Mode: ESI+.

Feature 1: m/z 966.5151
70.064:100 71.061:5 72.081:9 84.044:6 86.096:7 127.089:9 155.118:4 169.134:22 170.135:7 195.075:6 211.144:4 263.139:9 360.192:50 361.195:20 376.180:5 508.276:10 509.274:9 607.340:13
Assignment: Fragments with one fitting formula: 169.134 C9H17N2O+, 86.096 C5H12N+, 84.044 C4H6NO+, 72.081 C4H10N+. Retention 642 s.

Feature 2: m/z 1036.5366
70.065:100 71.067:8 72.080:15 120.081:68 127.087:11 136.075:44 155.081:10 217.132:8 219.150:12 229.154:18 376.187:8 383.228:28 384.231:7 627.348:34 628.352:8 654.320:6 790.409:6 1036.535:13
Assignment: Fragments with one fitting formula: 120.081 C8H10N+, 72.080 C4H10N+, 70.065 C4H8N+. Possible markers: 120.081 (phenylalanine immonium), 70.065 (proline immonium). Retention 642 s.

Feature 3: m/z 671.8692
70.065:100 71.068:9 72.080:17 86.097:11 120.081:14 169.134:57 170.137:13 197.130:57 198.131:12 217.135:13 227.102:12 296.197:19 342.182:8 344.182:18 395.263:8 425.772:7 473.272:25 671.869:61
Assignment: Fragments with one fitting formula: 169.134 C9H17N2O+, 120.081 C8H10N+, 72.080 C4H10N+, 70.065 C4H8N+. Possible markers: 70.065 (proline immonium). Retention 643 s.

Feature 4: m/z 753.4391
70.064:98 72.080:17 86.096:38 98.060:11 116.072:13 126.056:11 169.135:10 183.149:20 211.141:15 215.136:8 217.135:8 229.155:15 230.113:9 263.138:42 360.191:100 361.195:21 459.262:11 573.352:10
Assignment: Fragments with one fitting formula: 126.056 C6H8NO2+, 98.060 C5H8NO+, 86.096 C5H12N+, 72.080 C4H10N+. Possible markers: 86.096 (leucine or isoleucine immonium). Retention 643 s.

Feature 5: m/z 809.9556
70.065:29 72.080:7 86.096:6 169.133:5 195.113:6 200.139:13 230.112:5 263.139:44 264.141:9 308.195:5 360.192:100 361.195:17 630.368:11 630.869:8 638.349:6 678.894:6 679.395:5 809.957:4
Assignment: Fragments with one fitting formula: 86.096 C5H12N+, 70.065 C4H8N+. Possible markers: 70.065 (proline immonium). Retention 644 s.

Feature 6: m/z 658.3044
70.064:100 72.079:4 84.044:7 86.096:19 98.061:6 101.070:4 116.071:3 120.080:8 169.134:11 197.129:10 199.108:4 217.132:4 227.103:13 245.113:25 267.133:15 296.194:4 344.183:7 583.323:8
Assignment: Fragments with one fitting formula: 169.134 C9H17N2O+, 120.080 C8H10N+, 98.061 C5H8NO+, 86.096 C5H12N+, 84.044 C4H6NO+. Possible markers: 86.096 (leucine or isoleucine immonium). Retention 644 s.

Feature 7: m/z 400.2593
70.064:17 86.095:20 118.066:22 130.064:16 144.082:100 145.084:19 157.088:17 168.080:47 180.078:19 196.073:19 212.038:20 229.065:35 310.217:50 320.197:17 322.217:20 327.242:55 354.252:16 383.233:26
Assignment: Tentative composition C23H34N3O3+. This scan alone may not settle the call. Retention 645 s.
Fragment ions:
383.233 = C23H31N2O3+
327.242 = C21H31N2O+
322.217 = C22H28NO+
320.197 = C17H26N3O3+
310.217 = C21H28NO+
180.078 = C10H12O3+•
144.082 = C10H10N+
70.064 = C4H8N+

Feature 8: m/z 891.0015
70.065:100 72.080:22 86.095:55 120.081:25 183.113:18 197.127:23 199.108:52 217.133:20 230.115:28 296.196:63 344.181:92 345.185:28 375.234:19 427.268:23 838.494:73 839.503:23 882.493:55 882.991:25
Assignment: Fragments with one fitting formula: 120.081 C8H10N+, 70.065 C4H8N+. Possible markers: 120.081 (phenylalanine immonium), 70.065 (proline immonium). Retention 646 s.

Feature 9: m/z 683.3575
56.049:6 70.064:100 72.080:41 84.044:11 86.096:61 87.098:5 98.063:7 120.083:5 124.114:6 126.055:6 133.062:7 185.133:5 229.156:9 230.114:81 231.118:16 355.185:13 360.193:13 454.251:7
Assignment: C31H51N6O11+; most likely C31H50N6O11 as [M+H]+. No structure assigned. Retention 648 s.
Fragment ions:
454.251 = C17H36N5O9+
360.193 = C19H26N3O4+
230.114 = C9H16N3O4+
185.133 = C14H17+
133.062 = C4H9N2O3+
126.055 = C6H8NO2+
86.096 = C5H12N+
70.064 = C4H8N+
56.049 = C3H6N+

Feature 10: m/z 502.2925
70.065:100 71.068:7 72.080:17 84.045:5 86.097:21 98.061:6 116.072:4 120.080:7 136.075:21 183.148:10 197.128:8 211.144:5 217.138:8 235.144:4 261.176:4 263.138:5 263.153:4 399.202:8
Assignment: Fragments with one fitting formula: 120.080 C8H10N+, 86.097 C5H12N+, 70.065 C4H8N+. Possible markers: 86.097 (leucine or isoleucine immonium), 70.065 (proline immonium). Retention 650 s.

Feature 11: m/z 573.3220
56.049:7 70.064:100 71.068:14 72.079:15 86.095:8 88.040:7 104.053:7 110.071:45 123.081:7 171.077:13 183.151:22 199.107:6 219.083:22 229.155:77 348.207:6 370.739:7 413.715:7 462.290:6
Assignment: Fragments with one fitting formula: 171.077 C7H11N2O3+, 123.081 C8H11O+, 110.071 C5H8N3+. Possible markers: 110.071 (histidine immonium). Retention 652 s.

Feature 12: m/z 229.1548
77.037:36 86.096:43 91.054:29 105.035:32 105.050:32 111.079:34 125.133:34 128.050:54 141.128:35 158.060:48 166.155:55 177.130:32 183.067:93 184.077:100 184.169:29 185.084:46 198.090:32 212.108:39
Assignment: Fragments with one fitting formula: 125.133 C9H17+, 91.054 C7H7+, 86.096 C5H12N+. Possible markers: 91.054 (benzyl or tropylium), 86.096 (leucine or isoleucine immonium). Retention 653 s.

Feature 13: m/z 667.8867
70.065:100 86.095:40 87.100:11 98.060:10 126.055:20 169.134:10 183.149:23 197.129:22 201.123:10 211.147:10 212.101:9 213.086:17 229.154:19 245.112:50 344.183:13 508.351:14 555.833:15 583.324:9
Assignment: Fragments with one fitting formula: 169.134 C9H17N2O+, 70.065 C4H8N+. Possible markers: 70.065 (proline immonium). Retention 653 s.

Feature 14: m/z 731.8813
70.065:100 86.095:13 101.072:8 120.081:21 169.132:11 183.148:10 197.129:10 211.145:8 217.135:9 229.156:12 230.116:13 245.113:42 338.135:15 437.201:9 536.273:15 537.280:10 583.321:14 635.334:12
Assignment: Fragments with one fitting formula: 120.081 C8H10N+, 70.065 C4H8N+. Possible markers: 120.081 (phenylalanine immonium), 70.065 (proline immonium). Retention 655 s.

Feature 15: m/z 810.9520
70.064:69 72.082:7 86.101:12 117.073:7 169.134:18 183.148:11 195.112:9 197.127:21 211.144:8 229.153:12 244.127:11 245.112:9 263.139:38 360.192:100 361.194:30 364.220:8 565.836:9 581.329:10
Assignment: Fragments with one fitting formula: 169.134 C9H17N2O+. Retention 656 s.

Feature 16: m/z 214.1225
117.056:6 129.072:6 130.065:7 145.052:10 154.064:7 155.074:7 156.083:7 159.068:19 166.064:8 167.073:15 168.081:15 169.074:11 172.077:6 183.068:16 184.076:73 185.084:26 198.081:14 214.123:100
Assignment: Formula candidates: C14H16NO+ 0.94. If right, neutral C14H15NO, [M+H]+. Under C14H16NO+: peaks explained: 184.076 C12H10NO+, 168.081 C12H10N+, 130.065 C9H8N+. Mass differences fit C2H6O to 168.081. Retention 657 s.

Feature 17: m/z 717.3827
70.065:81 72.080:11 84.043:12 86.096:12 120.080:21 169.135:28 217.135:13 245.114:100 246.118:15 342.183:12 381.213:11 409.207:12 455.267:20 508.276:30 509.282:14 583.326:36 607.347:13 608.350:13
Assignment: Fragments with one fitting formula: 70.065 C4H8N+. Possible markers: 70.065 (proline immonium). Retention 657 s.

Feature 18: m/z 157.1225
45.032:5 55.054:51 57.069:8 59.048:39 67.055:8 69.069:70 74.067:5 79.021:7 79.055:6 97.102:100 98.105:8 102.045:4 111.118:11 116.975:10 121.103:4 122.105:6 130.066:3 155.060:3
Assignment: C9H17O2+; most likely C9H16O2 as [M+H]+. No structure assigned. Retention 657 s.
Fragment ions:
97.102 = C7H13+
79.055 = C6H7+
69.069 = C5H9+
67.055 = C5H7+
59.048 = C3H7O+
57.069 = C4H9+
55.054 = C4H7+

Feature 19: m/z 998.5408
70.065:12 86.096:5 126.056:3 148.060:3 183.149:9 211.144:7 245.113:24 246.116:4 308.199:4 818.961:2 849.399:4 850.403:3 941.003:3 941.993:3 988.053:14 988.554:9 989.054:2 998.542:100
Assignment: Fragments with one fitting formula: 126.056 C6H8NO2+, 86.096 C5H12N+, 70.065 C4H8N+. Possible markers: 86.096 (leucine or isoleucine immonium), 70.065 (proline immonium). Retention 659 s.

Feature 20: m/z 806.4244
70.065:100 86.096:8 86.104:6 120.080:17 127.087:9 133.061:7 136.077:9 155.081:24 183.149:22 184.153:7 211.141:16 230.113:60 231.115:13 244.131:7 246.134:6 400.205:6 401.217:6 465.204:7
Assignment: Tentative composition C45H56N7O7+. Retention 660 s.
Fragment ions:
400.205 = C30H26N+
244.131 = C11H14N7+
230.113 = C9H16N3O4+
211.141 = C6H19N4O4+
183.149 = C10H19N2O+
155.081 = C7H11N2O2+
133.061 = C4H9N2O3+
127.087 = C6H11N2O+
120.080 = C8H10N+
86.096 = C5H12N+
70.065 = C4H8N+

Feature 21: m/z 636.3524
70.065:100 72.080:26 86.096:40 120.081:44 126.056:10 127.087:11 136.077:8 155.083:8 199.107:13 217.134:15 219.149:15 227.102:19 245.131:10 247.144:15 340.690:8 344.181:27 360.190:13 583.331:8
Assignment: Fragments with one fitting formula: 127.087 C6H11N2O+, 126.056 C6H8NO2+, 120.081 C8H10N+, 86.096 C5H12N+, 70.065 C4H8N+. Possible markers: 120.081 (phenylalanine immonium), 86.096 (leucine or isoleucine immonium), 70.065 (proline immonium). Retention 662 s.

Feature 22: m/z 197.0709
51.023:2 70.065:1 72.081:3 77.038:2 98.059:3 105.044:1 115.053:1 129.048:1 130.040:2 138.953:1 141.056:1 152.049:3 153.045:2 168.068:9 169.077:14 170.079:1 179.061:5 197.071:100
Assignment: C12H9N2O+; most likely C12H8N2O as [M+H]+. No structure assigned. Retention 665 s.
Fragment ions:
197.071 = precursor
179.061 = C12H7N2+
169.077 = C11H9N2+
168.068 = C11H8N2+•
152.049 = C11H6N+
51.023 = C4H3+
Possible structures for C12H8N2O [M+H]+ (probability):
2-Hydroxyphenanzine, Oc1ccc2nc3ccccc3nc2c1: 0.22
2-Phenazinol, O=c1ccc2nc3ccccc3[nH]c-2c1: 0.19
none of these: 0.59

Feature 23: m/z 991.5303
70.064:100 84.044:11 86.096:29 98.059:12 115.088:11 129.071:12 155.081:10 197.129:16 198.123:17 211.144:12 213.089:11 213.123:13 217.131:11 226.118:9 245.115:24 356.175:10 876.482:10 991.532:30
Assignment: Fragments with one fitting formula: 86.096 C5H12N+, 84.044 C4H6NO+. Possible markers: 86.096 (leucine or isoleucine immonium). Retention 666 s.

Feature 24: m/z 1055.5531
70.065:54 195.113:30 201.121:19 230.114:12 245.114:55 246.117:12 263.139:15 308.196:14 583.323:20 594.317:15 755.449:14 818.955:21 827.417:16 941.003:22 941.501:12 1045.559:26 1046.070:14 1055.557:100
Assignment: Fragments with one fitting formula: 70.065 C4H8N+. Possible markers: 70.065 (proline immonium). Retention 667 s.

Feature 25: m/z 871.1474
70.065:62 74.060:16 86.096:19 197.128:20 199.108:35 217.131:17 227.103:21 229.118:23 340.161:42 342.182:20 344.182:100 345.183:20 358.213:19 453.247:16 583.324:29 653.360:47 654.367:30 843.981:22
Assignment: Fragments with one fitting formula: 74.060 C3H8NO+, 70.065 C4H8N+. Possible markers: 70.065 (proline immonium). Retention 672 s.

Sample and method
Species: Pseudomonas aeruginosa
MS platform: timsTOF Pro
Material: bacterial cell pellet
Strain: isolate ESP046
Time: grown to OD600 about 2
Medium: LB medium
Extract: methanol
Method: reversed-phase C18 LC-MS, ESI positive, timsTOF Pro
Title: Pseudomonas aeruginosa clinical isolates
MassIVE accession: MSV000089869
